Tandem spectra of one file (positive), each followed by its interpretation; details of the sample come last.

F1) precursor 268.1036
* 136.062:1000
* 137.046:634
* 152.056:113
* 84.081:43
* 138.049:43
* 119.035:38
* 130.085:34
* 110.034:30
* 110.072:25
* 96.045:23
Likely Adenosine, Nc1ncnc2c1ncn2C1OC(CO)C(O)C1O (C10H13N5O4, [M+H]+). Class: Purine nucleosides. Retention 0.4 min.
Chance of each structure for C10H13N5O4 [M+H]+: Adenosine, Nc1ncnc2c1ncn2C1OC(CO)C(O)C1O: 0.71; none of these: 0.29
Annotated peaks: 84.081 = C5H10N+; 136.062 = C5H6N5+ protonated adenine; 137.046 = C5H5N4O+; 152.056 = C5H6N5O+

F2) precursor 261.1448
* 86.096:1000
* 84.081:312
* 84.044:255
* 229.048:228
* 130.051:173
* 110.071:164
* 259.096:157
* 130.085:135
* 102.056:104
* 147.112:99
Likely formula C11H20N2O5 ([M+H]+, ion C11H21N2O5+). This scan alone may not settle the call. Retention 0.4 min.
Annotated peaks: 84.044 = C4H6NO+; 84.081 = C5H10N+; 86.096 = C5H12N+; 102.056 = C4H8NO2+; 130.051 = C5H8NO3+

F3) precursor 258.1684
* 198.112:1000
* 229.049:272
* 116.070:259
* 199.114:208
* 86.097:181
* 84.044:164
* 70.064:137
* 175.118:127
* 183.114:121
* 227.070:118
Small ions: 86.097 C5H12N+, 84.044 C4H6NO+. Possible markers: 86.097 (leucine or isoleucine immonium), 84.044 (glutamate or glutamine fragment). No confident formula. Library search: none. Retention 0.7 min.

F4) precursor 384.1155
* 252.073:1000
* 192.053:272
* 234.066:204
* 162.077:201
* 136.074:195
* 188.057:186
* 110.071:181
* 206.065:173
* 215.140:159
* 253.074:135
Tentatively S-N6-succinyladenosine, O=C(O)CC(Nc1ncnc2c1ncn2C1OC(CO)C(O)C1O)C(=O)O or a related isomer (C14H17N5O8, [M+H]+). Retention 0.7 min.
Chance of each structure for C14H17N5O8 [M+H]+: S-N6-succinyladenosine, O=C(O)CC(Nc1ncnc2c1ncn2C1OC(CO)C(O)C1O)C(=O)O: 0.47; none of these: 0.53
Annotated peaks: 110.071 = C5H8N3+; 162.077 = C6H12NO4+; 188.057 = C8H6N5O+; 192.053 = C7H6N5O2+; 252.073 = C9H10N5O4+

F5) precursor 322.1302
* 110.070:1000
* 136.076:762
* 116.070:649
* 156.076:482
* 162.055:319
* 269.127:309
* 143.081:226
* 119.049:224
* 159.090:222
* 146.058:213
Neutral losses: C8H13NO5 to 119.049. No confident formula. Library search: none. Retention 0.8 min.

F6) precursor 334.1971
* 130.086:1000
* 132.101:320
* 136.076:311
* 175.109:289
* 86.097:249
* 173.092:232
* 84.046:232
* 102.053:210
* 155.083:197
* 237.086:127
Small ions: 173.092 C7H13N2O3+, 136.076 C8H10NO+, 86.097 C5H12N+. Possible markers: 136.076 (tyrosine immonium), 86.097 (leucine or isoleucine immonium). No confident formula. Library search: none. Retention 1.1 min.

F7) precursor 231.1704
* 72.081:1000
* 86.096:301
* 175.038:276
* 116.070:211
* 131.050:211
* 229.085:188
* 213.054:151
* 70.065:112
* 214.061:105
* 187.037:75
Likely formula C11H22N2O3 ([M+H]+, ion C11H23N2O3+). This scan alone may not settle the call. Retention 1.1 min.
Chance of each structure for C11H22N2O3 [M+H]+: Valylleucine, CC(C)CC(NC(=O)C(N)C(C)C)C(=O)O: 0.07; ValylIsoleucine, CCC(C)C(NC(=O)C(N)C(C)C)C(=O)O: 0.03; none of these: 0.90
Annotated peaks: 70.065 = C4H8N+; 72.081 = C4H10N+; 86.096 = C5H12N+; 116.070 = C5H10NO2+

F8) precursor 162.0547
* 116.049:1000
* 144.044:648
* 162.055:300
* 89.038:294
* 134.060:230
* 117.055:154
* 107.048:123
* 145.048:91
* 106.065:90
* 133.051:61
Neutral losses: H2O to 144.044, CO to 134.060, CH2O2 to 116.049. Small ions: 133.051 C6H5N4+, 116.049 C8H6N+, 89.038 C7H5+. No confident formula. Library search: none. Retention 1.5 min.

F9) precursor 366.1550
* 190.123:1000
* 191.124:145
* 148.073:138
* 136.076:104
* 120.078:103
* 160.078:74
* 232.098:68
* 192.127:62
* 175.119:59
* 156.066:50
Tentative composition C18H24NO7+. This scan alone may not settle the call. Retention 1.9 min.
Annotated peaks: 136.076 = C8H10NO+; 156.066 = C7H10NO3+; 190.123 = C12H16NO+; 232.098 = C13H14NO3+

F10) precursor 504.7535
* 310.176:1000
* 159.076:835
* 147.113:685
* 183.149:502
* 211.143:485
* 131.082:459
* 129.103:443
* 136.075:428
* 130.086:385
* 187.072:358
Small ions: 147.113 C6H15N2O2+, 131.082 C5H11N2O2+, 129.103 C6H13N2O+. No confident formula. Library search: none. Retention 2.5 min.

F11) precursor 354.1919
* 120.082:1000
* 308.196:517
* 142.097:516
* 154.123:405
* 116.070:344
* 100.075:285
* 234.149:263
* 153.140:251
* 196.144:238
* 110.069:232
Small ions: 120.082 C8H10N+, 116.070 C5H10NO2+. Possible markers: 120.082 (phenylalanine immonium). No confident formula. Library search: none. Retention 2.6 min.

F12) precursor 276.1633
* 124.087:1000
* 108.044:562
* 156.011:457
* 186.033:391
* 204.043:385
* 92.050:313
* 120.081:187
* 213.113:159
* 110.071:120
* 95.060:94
No confident formula. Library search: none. Retention 2.6 min.

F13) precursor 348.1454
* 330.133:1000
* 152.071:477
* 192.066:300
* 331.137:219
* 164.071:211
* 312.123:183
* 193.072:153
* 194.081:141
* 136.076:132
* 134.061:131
Likely formula C18H21NO6 ([M+H]+, ion C18H22NO6+). Retention 2.6 min.
Annotated peaks: 134.061 = C8H8NO+; 136.076 = C8H10NO+; 152.071 = C8H10NO2+; 164.071 = C9H10NO2+; 192.066 = C10H10NO3+; 193.072 = C7H13O6+; 194.081 = C10H12NO3+; 312.123 = C18H18NO4+ loss of 2 H2O

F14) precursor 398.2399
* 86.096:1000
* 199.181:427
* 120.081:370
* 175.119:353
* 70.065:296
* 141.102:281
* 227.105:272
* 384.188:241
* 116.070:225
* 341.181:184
Small ions: 120.081 C8H10N+, 86.096 C5H12N+, 70.065 C4H8N+. Possible markers: 120.081 (phenylalanine immonium), 86.096 (leucine or isoleucine immonium), 70.065 (proline immonium). No confident formula. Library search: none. Retention 2.7 min.

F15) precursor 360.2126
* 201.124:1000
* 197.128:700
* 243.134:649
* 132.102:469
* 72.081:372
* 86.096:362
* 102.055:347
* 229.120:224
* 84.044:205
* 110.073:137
Tentatively Glu-Leu-Val, CC(C)CC(NC(=O)C(N)CCC(=O)O)C(=O)NC(C(=O)O)C(C)C or a related isomer (C16H29N3O6, [M+H]+). Retention 2.7 min.
Chance of each structure for C16H29N3O6 [M+H]+: Val-Glu-Leu, CC(C)CC(NC(=O)C(CCC(=O)O)NC(=O)C(N)C(C)C)C(=O)O: 0.11; Glu-Leu-Val, CC(C)CC(NC(=O)C(N)CCC(=O)O)C(=O)NC(C(=O)O)C(C)C: 0.06; Val-Glu-Ile, CCC(C)C(NC(=O)C(CCC(=O)O)NC(=O)C(N)C(C)C)C(=O)O: 0.06; Glu-Val-Leu, CC(C)CC(NC(=O)C(NC(=O)C(N)CCC(=O)O)C(C)C)C(=O)O: 0.04; Glu-Ile-Val, CCC(C)C(NC(=O)C(N)CCC(=O)O)C(=O)NC(C(=O)O)C(C)C: 0.03; none of these: 0.70
Annotated peaks: 72.081 = C4H10N+; 84.044 = C4H6NO+; 86.096 = C5H12N+; 102.055 = C4H8NO2+; 132.102 = C6H14NO2+; 197.128 = C10H17N2O2+; 201.124 = C9H17N2O3+; 243.134 = C11H19N2O4+

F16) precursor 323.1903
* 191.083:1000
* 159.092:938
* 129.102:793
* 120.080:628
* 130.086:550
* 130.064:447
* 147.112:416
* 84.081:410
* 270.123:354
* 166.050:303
Small ions: 159.092 C10H11N2+, 120.080 C8H10N+, 84.081 C5H10N+. Possible markers: 159.092 (tryptophan immonium), 120.080 (phenylalanine immonium), 84.081 (lysine or pipecolate immonium). No confident formula. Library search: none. Retention 2.8 min.

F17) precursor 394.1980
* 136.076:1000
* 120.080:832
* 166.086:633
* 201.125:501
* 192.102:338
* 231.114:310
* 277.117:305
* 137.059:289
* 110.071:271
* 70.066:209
Likely Glu-Val-Phe, CC(C)C(NC(=O)C(N)CCC(=O)O)C(=O)NC(Cc1ccccc1)C(=O)O or a close isomer (C19H27N3O6, [M+H]+). Retention 2.9 min.
Chance of each structure for C19H27N3O6 [M+H]+: Glu-Val-Phe, CC(C)C(NC(=O)C(N)CCC(=O)O)C(=O)NC(Cc1ccccc1)C(=O)O: 0.06; Glu-Phe-Val, CC(C)C(NC(=O)C(Cc1ccccc1)NC(=O)C(N)CCC(=O)O)C(=O)O: 0.04; none of these: 0.90
Annotated peaks: 70.066 = C4H8N+; 110.071 = C5H8N3+; 120.080 = C8H10N+; 136.076 = C8H10NO+; 137.059 = C6H7N3O+•; 166.086 = C9H12NO2+; 192.102 = C11H14NO2+; 231.114 = C13H15N2O2+

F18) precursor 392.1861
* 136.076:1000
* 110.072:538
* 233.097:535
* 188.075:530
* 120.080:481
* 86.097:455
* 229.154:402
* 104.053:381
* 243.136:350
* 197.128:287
Likely formula C16H29N3O6S ([M+H]+, ion C16H30N3O6S+). Retention 2.9 min.
Annotated peaks: 86.097 = C5H12N+; 104.053 = C4H10NS+; 110.072 = C5H8N3+; 120.080 = C8H10N+; 136.076 = C8H10NO+; 188.075 = C8H14NO2S+; 197.128 = C10H17N2O2+; 233.097 = C9H17N2O3S+; 243.136 = C11H19N2O4+

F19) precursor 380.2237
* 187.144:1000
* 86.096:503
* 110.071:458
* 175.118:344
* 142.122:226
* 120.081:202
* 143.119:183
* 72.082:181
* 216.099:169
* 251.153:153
Small ions: 143.119 C7H15N2O+, 120.081 C8H10N+, 110.071 C5H8N3+, 86.096 C5H12N+, 72.082 C4H10N+. Possible markers: 120.081 (phenylalanine immonium), 110.071 (histidine immonium), 86.096 (leucine or isoleucine immonium). No confident formula. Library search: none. Retention 3.1 min.

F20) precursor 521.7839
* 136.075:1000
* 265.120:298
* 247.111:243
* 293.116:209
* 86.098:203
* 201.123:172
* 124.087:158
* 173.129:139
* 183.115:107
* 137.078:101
Small ions: 173.129 C8H17N2O2+, 124.087 C6H10N3+. No confident formula. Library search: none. Retention 3.2 min.

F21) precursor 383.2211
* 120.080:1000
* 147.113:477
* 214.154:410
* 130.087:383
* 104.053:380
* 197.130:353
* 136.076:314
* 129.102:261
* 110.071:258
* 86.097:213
Small ions: 147.113 C6H15N2O2+, 130.087 C6H12NO2+, 86.097 C5H12N+. Possible markers: 86.097 (leucine or isoleucine immonium). No confident formula. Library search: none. Retention 3.2 min.

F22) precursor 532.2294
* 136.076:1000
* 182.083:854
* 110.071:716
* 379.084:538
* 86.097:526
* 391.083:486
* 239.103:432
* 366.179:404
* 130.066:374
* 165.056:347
Small ions: 130.066 C9H8N+, 110.071 C5H8N3+, 86.097 C5H12N+. Possible markers: 130.066 (indole methylene), 110.071 (histidine immonium), 86.097 (leucine or isoleucine immonium). No confident formula. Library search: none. Retention 3.2 min.

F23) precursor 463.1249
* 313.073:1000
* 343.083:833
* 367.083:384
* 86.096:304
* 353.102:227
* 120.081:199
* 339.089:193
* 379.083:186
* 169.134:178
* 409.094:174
Small ions: 120.081 C8H10N+, 86.096 C5H12N+. Possible markers: 120.081 (phenylalanine immonium), 86.096 (leucine or isoleucine immonium). No confident formula. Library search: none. Retention 3.4 min.

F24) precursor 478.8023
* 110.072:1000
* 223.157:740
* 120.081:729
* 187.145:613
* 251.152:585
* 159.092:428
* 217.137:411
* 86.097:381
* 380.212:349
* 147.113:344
Small ions: 159.092 C10H11N2+, 147.113 C6H15N2O2+, 120.081 C8H10N+, 110.072 C5H8N3+, 86.097 C5H12N+. Possible markers: 159.092 (tryptophan immonium), 120.081 (phenylalanine immonium), 110.072 (histidine immonium). No confident formula. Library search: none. Retention 3.5 min.

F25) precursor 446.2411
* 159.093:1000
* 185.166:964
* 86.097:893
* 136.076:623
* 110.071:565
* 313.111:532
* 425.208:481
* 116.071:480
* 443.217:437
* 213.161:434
Tentative composition C22H32N5O5+. This scan alone may not settle the call. Retention 3.5 min.
Annotated peaks: 86.097 = C5H12N+; 110.071 = C5H8N3+; 116.071 = C5H10NO2+; 136.076 = C8H10NO+; 159.093 = C10H11N2+; 185.166 = C10H21N2O+; 213.161 = C11H21N2O2+

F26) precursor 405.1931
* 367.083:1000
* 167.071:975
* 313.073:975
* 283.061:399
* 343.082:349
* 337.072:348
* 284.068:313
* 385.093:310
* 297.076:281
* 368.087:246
Likely formula C22H28O7 ([M+H]+, ion C22H29O7+). Much of the strong signal is not assigned to this ion. Retention 3.6 min.

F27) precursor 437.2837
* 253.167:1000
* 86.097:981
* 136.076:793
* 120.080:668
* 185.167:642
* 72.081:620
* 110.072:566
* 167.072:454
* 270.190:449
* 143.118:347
Small ions: 167.072 C9H11O3+, 143.118 C7H15N2O+, 136.076 C8H10NO+, 86.097 C5H12N+, 72.081 C4H10N+. Possible markers: 136.076 (tyrosine immonium), 86.097 (leucine or isoleucine immonium). No confident formula. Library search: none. Retention 3.6 min.

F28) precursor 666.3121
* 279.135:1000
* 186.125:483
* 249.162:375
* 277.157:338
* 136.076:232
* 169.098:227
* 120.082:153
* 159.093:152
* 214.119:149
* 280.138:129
Small ions: 136.076 C8H10NO+, 120.082 C8H10N+. Possible markers: 136.076 (tyrosine immonium), 120.082 (phenylalanine immonium). No confident formula. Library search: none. Retention 3.7 min.

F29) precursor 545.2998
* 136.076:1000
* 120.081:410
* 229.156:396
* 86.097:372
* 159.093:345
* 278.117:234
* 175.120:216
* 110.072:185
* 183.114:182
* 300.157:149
Small ions: 159.093 C10H11N2+, 136.076 C8H10NO+, 120.081 C8H10N+, 86.097 C5H12N+. Possible markers: 159.093 (tryptophan immonium), 136.076 (tyrosine immonium), 120.081 (phenylalanine immonium). No confident formula. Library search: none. Retention 3.7 min.

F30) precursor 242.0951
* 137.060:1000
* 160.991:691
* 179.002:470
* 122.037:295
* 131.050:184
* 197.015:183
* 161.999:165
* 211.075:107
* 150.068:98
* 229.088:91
No confident formula. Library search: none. Retention 3.7 min.

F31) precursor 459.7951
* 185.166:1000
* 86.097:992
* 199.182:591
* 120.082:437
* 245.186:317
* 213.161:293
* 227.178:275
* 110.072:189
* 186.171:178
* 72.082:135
Small ions: 120.082 C8H10N+, 110.072 C5H8N3+, 86.097 C5H12N+, 72.082 C4H10N+. Possible markers: 120.082 (phenylalanine immonium), 110.072 (histidine immonium), 86.097 (leucine or isoleucine immonium). No confident formula. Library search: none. Retention 3.7 min.

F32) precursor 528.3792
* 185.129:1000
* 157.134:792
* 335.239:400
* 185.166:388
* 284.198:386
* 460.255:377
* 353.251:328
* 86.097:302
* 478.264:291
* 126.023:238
Tentative composition C26H50N5O6+. Retention 3.9 min.
Chance of each structure for C26H49N5O6 [M+H]+: CC(C)CC(N)C(=O)NC(C(=O)NC(C)C(=O)NC(CC(C)C)C(=O)NC(CC(C)C)C(=O)O)C(C)C: 0.15; none of these: 0.85
Annotated peaks: 86.097 = C5H12N+; 157.134 = C8H17N2O+; 185.129 = C9H17N2O2+; 185.166 = C10H21N2O+; 284.198 = C14H26N3O3+

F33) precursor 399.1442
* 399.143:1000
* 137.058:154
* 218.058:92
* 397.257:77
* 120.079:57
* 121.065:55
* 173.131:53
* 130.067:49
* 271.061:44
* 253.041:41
Tentative composition C20H24NaO7+. Retention 4.0 min.
Annotated peaks: 121.065 = C8H9O+; 137.058 = C6H10NaO2+; 218.058 = C12H10O4+•; 271.061 = C15H11O5+; 399.143 = C20H24NaO7+ precursor

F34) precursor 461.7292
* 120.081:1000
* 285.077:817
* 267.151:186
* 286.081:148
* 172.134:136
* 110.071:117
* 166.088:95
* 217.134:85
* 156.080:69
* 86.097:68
Small ions: 120.081 C8H10N+, 110.071 C5H8N3+, 86.097 C5H12N+. Possible markers: 120.081 (phenylalanine immonium). No confident formula. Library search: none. Retention 4.0 min.

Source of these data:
Source: Mus musculus
MS platform: maXis
Sex: male
Health: unhealthy (Salmonella infected)
Treatment: Salmonella infection
Method: C18 reverse phase, positive ESI, Bruker maXis Impact
Material: feces
Extract: 50% methanol
Time: day 15
Project: SEED - Mouse Fecal Samples
